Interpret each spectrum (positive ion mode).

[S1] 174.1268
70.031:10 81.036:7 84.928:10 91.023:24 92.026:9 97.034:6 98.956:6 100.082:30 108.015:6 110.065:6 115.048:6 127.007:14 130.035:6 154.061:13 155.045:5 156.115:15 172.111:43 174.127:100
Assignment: Mass differences fit H2O to 156.115. Fragments with one fitting formula: 172.111 C12H14N+. tR 1.7 min.

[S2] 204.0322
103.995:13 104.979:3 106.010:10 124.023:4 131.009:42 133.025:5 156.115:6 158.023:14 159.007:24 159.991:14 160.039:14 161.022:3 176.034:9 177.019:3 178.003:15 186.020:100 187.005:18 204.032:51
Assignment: Mass differences fit NH3 to 187.005, H2O to 186.020. tR 1.9 min.

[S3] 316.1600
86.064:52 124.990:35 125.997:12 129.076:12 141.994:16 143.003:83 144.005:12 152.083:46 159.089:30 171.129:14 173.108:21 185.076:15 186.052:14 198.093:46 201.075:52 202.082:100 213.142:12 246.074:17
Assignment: Fragments with one fitting formula: 173.108 C11H13N2+. tR 2.1 min.

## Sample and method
Source: Clitocybe sclerotoidea
Acquired on: impact HD
Extract: methanol
Material: mushroom fruiting body tissue
Setting: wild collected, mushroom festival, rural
Dataset: Mount Pisgah Mushrooms 2019 Samples
Keywords: Mushrooms, Mount Pisgah
